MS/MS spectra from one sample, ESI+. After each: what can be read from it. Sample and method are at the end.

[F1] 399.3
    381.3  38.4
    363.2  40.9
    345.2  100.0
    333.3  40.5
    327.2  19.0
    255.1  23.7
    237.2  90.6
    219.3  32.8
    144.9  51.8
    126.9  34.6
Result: Ion formula probably C22H39O6+. This spectrum alone may not be enough to confirm it. Retention time: 5598 s. Collision energy 35.

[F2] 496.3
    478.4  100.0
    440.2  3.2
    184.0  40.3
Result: Ion formula probably C24H51NO7P+. This spectrum alone may not be enough to confirm it. Retention time: 5512 s. Collision energy 35.

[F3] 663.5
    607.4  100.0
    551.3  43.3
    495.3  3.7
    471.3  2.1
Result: Ion formula probably C42H64O4P+. This spectrum alone may not be enough to confirm it. Retention time: 5661 s. Collision energy 35.

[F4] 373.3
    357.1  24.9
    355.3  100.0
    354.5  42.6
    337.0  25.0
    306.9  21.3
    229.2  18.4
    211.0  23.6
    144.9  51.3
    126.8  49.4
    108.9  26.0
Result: Ion formula probably C20H37O6+. This spectrum alone may not be enough to confirm it. Retention time: 5496 s. Collision energy 35.

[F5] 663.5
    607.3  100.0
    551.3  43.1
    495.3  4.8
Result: Ion formula probably C42H64O4P+. This spectrum alone may not be enough to confirm it. Retention time: 5553 s. Collision energy 35.

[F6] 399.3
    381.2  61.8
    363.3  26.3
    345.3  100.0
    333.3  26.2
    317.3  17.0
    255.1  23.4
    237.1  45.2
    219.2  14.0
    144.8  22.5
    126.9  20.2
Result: Ion formula probably C22H39O6+. This spectrum alone may not be enough to confirm it. Retention time: 5474 s. Collision energy 35.

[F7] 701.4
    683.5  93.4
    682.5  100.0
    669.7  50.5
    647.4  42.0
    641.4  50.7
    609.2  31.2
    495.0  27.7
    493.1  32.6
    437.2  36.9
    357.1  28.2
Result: Ion formula probably C36H54NaO12+. This spectrum alone may not be enough to confirm it. Retention time: 5645 s. Collision energy 35.

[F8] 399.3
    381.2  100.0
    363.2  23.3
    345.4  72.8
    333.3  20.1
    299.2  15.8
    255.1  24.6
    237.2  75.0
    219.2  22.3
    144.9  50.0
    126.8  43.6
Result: Ion formula probably C22H39O6+. This spectrum alone may not be enough to confirm it. Retention time: 5543 s. Collision energy 35.

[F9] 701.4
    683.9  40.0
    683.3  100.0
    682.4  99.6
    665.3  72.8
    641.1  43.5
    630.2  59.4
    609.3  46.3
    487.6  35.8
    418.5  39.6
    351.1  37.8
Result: Ion formula probably C34H49N6O10+. This spectrum alone may not be enough to confirm it. Retention time: 5622 s. Collision energy 35.

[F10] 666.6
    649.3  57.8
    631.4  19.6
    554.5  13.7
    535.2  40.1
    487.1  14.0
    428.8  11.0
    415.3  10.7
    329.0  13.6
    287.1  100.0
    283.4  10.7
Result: Ion formula probably C41H80NO5+. This spectrum alone may not be enough to confirm it. Retention time: 5537 s. Collision energy 35.

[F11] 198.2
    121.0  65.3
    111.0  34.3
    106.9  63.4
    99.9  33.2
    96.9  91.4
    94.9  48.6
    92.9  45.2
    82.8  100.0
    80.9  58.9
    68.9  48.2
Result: Ion formula probably C12H24NO+. This spectrum alone may not be enough to confirm it. Retention time: 5576 s. Collision energy 35.

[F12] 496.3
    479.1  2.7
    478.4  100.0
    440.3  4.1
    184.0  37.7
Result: Ion formula probably C24H51NO7P+. This spectrum alone may not be enough to confirm it. Retention time: 5542 s. Collision energy 35.

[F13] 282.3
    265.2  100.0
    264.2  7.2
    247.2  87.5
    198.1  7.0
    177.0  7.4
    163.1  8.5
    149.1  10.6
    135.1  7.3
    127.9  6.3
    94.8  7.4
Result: Ion formula probably C18H36NO+. This spectrum alone may not be enough to confirm it. Retention time: 5572 s. Collision energy 35.

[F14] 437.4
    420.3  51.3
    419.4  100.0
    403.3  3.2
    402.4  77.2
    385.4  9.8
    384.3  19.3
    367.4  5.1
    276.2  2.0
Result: Ion formula probably C26H49N2O3+. This spectrum alone may not be enough to confirm it. Retention time: 5477 s. Collision energy 35.

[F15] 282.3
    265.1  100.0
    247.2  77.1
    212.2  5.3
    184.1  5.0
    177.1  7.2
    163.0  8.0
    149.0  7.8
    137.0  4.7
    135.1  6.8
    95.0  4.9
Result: Ion formula probably C18H36NO+. This spectrum alone may not be enough to confirm it. Retention time: 5528 s. Collision energy 35.

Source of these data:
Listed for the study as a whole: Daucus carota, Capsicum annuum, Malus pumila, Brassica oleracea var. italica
Mass spectrometer: LTQ-FT (Thermo Fisher Scientific)
Run details: isolate: KDRI2022_SE62_KP008; tissue: fruit; organism: Capsicum annuum
Study: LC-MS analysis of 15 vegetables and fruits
